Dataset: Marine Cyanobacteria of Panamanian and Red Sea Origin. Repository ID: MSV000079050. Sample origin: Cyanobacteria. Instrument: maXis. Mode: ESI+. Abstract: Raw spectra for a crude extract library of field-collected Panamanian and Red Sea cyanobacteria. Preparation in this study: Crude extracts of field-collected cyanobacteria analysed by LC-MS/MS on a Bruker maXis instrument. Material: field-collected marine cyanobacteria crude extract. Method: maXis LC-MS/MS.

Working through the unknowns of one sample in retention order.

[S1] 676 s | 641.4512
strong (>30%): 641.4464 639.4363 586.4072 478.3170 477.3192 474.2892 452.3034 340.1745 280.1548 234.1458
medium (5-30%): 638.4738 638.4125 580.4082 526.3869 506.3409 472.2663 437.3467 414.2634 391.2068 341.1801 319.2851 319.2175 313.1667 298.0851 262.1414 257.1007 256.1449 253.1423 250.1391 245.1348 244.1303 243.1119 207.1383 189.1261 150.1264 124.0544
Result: Best ion formula, uncertain: C36H62N2NaO6+. Another ion of the same compound would help confirm this.
Assigned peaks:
  207.1383 C13H19O2+
  234.1458 C12H21NNaO2+
  244.1303 C13H19NNaO2+
  250.1391 C12H21NNaO3+
  319.2851 C18H39O4+
  391.2068 C20H32NaO6+
  472.2663 C25H39NNaO6+
  474.2892 C27H40NO6+
  506.3409 C27H49NNaO6+
  641.4464 C36H62N2NaO6+ precursor

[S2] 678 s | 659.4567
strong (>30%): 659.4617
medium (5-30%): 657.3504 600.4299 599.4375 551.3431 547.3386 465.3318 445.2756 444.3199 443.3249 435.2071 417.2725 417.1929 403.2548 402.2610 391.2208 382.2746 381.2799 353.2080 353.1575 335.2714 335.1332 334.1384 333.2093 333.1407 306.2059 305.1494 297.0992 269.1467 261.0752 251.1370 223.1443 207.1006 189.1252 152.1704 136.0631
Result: Likely formula C36H64N2O7 ([M+Na]+, ion C36H64N2NaO7+). A better scan would help confirm this.
Assigned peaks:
  381.2799 C24H38NaO2+
  382.2746 C23H37NNaO2+
  417.1929 C21H30NaO7+
  435.2071 C20H32N2NaO7+
  547.3386 C28H48N2NaO7+
  599.4375 C34H60N2NaO5+
  659.4617 C36H64N2NaO7+ precursor

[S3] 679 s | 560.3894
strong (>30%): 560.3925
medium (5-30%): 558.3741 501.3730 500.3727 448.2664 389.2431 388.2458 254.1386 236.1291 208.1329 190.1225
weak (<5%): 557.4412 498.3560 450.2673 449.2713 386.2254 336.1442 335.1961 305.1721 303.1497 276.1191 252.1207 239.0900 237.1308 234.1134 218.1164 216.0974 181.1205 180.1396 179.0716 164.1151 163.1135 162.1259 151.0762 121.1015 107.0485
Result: Likely formula C31H55NO6 ([M+Na]+, ion C31H55NNaO6+).
Assigned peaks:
  121.1015 C9H13+
  151.0762 C9H11O2+
  163.1135 C11H15O+
  179.0716 C10H11O3+
  180.1396 C11H18NO+
  234.1134 C13H16NO3+
  236.1291 C13H18NO3+
  276.1191 C13H19NNaO4+
  336.1442 C15H23NNaO6+
  388.2458 C21H35NNaO4+
  448.2664 C23H39NNaO6+
  560.3925 C31H55NNaO6+ precursor

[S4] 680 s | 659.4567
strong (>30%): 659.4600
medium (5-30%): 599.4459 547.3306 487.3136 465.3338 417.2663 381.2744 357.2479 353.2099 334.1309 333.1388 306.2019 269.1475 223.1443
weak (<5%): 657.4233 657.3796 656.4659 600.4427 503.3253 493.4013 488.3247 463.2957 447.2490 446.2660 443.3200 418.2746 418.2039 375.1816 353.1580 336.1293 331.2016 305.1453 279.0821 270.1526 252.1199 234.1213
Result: Likely formula C36H64N2O7 ([M+Na]+, ion C36H64N2NaO7+). A better scan would help confirm this.
Assigned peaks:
  252.1199 C11H19NNaO4+
  305.1453 C14H22N2NaO4+
  306.2019 C16H29NNaO3+
  334.1309 C17H20NO6+
  375.1816 C19H28NaO6+
  418.2746 C19H41NNaO7+
  447.2490 C22H36N2NaO6+
  487.3136 C26H44N2NaO5+
  547.3306 C28H48N2NaO7+
  659.4600 C36H64N2NaO7+ precursor

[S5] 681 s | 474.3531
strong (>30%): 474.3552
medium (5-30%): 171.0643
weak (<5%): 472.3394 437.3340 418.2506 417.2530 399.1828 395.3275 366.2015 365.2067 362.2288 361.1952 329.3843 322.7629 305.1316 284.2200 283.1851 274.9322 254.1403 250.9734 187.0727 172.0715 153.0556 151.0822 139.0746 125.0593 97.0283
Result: Best ion formula, uncertain: C29H48NO4+. A better scan would help confirm this.
Assigned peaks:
  97.0283 C5H5O2+
  125.0593 C7H9O2+
  139.0746 C8H11O2+
  153.0556 C8H9O3+
  171.0643 C8H11O4+
  254.1403 C13H20NO4+
  284.2200 C16H30NO3+
  362.2288 C21H32NO4+
  395.3275 C28H43O+
  474.3552 C29H48NO4+ precursor

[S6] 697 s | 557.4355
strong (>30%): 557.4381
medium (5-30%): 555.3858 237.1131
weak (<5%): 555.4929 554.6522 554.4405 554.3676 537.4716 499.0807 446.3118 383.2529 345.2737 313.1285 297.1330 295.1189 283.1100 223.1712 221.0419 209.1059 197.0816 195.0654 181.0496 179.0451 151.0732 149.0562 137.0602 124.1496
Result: Best ion formula, uncertain: C30H62NaO7+. Another ion of the same compound would help confirm this.

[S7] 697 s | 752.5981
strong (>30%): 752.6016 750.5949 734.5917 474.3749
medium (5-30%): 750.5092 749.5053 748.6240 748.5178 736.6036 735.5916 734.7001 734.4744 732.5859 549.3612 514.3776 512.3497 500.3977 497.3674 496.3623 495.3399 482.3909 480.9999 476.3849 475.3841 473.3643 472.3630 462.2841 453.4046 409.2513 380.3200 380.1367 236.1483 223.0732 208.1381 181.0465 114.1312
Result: Best ion formula, uncertain: C44H82NO8+. The call may need more than this one scan.
Assigned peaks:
  223.0732 C15H11O2+
  236.1483 C10H22NO5+
  380.3200 C23H42NO3+
  472.3630 C26H50NO6+
  474.3749 C26H52NO6+
  475.3841 C30H51O4+
  496.3623 C28H50NO6+
  500.3977 C28H54NO6+
  514.3776 C28H52NO7+
  734.5917 C44H80NO7+

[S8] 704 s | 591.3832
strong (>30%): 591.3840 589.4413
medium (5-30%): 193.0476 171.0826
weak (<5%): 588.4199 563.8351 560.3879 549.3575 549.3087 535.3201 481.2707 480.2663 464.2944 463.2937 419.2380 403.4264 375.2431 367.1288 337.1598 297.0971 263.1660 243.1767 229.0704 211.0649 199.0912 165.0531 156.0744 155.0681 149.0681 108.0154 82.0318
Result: Best ion formula, uncertain: C32H56NaO8+. A better scan would help confirm this.

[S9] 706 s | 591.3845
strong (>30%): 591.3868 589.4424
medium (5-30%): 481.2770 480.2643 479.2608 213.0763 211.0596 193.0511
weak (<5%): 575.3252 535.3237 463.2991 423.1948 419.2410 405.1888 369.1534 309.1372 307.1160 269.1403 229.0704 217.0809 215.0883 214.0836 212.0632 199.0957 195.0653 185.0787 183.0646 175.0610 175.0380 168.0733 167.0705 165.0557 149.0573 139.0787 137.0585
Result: Likely formula C32H56O8 ([M+Na]+, ion C32H56NaO8+).
Assigned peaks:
  149.0573 C7H10NaO2+
  165.0557 C9H9O3+
  167.0705 C9H11O3+
  175.0610 C7H11O5+
  193.0511 C10H9O4+
  195.0653 C10H11O4+
  213.0763 C10H13O5+
  215.0883 C8H16NaO5+
  269.1403 C14H21O5+
  405.1888 C20H30NaO7+
  419.2410 C22H36NaO6+
  423.1948 C20H32NaO8+
  463.2991 C25H44NaO6+
  479.2608 C24H40NaO8+
  535.3237 C28H48NaO8+
  591.3868 C32H56NaO8+ precursor

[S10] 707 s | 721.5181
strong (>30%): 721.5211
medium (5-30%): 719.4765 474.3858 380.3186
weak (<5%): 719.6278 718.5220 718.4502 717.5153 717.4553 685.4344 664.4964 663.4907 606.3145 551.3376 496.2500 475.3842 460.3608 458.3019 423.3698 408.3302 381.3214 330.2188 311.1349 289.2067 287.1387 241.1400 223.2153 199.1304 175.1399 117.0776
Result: Best ion formula, uncertain: C40H74NaO9+. Another ion of the same compound would help confirm this.

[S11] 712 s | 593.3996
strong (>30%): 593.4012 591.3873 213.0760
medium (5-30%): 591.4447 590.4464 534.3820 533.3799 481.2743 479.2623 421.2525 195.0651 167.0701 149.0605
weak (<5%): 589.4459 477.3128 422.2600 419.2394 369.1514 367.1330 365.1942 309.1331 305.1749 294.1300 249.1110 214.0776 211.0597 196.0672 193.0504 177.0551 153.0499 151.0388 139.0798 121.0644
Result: Tentatively tris(2-ethylhexyl) 2-acetyloxypropane-1,2,3-tricarboxylate, CCCCC(CC)COC(=O)CC(CC(=O)OCC(CC)CCCC)(OC(C)=O)C(=O)OCC(CC)CCCC (C32H58O8, [M+Na]+). Likely class: Carboxylic acids and derivatives.
Assigned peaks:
  121.0644 C8H9O+
  149.0605 C9H9O2+
  151.0388 C8H7O3+
  167.0701 C9H11O3+
  177.0551 C10H9O3+
  193.0504 C10H9O4+
  213.0760 C10H13O5+
  365.1942 C18H30NaO6+
  367.1330 C16H24NaO8+
  369.1514 C16H26NaO8+
  419.2394 C22H36NaO6+
  421.2525 C22H38NaO6+
  479.2623 C24H40NaO8+
  481.2743 C24H42NaO8+
  533.3799 C30H54NaO6+
  593.4012 C32H58NaO8+ precursor
Candidates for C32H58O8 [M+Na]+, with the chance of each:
  tris(2-ethylhexyl) 2-acetyloxypropane-1,2,3-tricarboxylate, CCCCC(CC)COC(=O)CC(CC(=O)OCC(CC)CCCC)(OC(C)=O)C(=O)OCC(CC)CCCC, p=0.55
  CC(=O)OC(CC(=O)OCCCCCC(C)C)(CC(=O)OCCCCCC(C)C)C(=O)OCCCCCC(C)C, p=0.06
  none of these, p=0.39

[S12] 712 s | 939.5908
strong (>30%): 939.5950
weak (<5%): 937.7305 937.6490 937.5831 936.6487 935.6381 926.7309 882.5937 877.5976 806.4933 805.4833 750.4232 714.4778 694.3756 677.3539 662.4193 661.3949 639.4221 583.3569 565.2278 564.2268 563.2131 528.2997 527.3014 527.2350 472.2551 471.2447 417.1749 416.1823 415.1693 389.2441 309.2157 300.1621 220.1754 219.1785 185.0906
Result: Best ion formula, uncertain: C56H84NaO10+. A better scan would help confirm this.
Assigned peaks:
  309.2157 C20H30NaO+
  527.2350 C31H36NaO6+
  877.5976 C55H82NaO7+
  939.5950 C56H84NaO10+ precursor

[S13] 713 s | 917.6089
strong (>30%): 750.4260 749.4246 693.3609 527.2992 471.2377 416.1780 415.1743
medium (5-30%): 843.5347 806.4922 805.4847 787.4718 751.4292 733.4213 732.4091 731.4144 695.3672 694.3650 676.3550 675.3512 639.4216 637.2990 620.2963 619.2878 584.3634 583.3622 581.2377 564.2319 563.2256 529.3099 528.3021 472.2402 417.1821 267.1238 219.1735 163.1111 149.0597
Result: Tentatively CC(C)(C)c1cc(CCC(=O)OCC(CO)(COC(=O)CCc2cc(C(C)(C)C)c(O)c(C(C)(C)C)c2)COC(=O)CCc2cc(C(C)(C)C)c(O)c(C(C)(C)C)c2)cc(C(C)(C)C)c1O (C56H84O10, [M+H]+).
Assigned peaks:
  149.0597 C9H9O2+
  163.1111 C11H15O+
  219.1735 C15H23O+
  267.1238 C14H19O5+
  527.2992 C31H43O7+
  529.3099 C31H45O7+
  563.2256 C32H35O9+
  581.2377 C32H37O10+
  583.3622 C35H51O7+
  619.2878 C36H43O9+
  637.2990 C36H45O10+
  639.4216 C39H59O7+
  675.3512 C40H51O9+
  693.3609 C40H53O10+
  731.4144 C44H59O9+
  749.4246 C44H61O10+
  787.4718 C48H67O9+
  805.4847 C48H69O10+
  843.5347 C52H75O9+
Candidates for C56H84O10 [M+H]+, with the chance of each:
  CC(C)(C)c1cc(CCC(=O)OCC(CO)(COC(=O)CCc2cc(C(C)(C)C)c(O)c(C(C)(C)C)c2)COC(=O)CCc2cc(C(C)(C)C)c(O)c(C(C)(C)C)c2)cc(C(C)(C)C)c1O, p=0.66
  none of these, p=0.34

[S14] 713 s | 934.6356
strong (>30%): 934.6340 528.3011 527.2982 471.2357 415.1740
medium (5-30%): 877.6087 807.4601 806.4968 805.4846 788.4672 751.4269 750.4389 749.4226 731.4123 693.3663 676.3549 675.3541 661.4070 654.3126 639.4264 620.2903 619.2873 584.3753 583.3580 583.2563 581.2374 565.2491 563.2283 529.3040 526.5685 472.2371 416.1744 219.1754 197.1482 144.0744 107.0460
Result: Best ion formula, uncertain: C56H88NO10+. Another ion of the same compound would help confirm this.
Assigned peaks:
  219.1754 C15H23O+
  472.2371 C26H34NO7+
  527.2982 C31H43O7+
  565.2491 C32H37O9+
  581.2374 C32H37O10+
  583.2563 C32H39O10+
  583.3580 C35H51O7+
  639.4264 C39H59O7+
  661.4070 C41H57O7+
  693.3663 C40H53O10+
  749.4226 C44H61O10+
  805.4846 C48H69O10+
  934.6340 C56H88NO10+ precursor

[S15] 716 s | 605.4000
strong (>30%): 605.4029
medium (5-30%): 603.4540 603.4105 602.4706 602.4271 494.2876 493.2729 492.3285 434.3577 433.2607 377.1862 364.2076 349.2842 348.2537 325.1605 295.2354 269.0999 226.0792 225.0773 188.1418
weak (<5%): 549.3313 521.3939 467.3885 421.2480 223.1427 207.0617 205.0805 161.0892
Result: Best ion formula, uncertain: C33H58NaO8+. A better scan would help confirm this.

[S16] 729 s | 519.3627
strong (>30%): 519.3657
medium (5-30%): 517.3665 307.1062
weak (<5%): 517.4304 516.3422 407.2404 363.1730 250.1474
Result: Best ion formula, uncertain: C29H52NaO6+. A better scan would help confirm this.
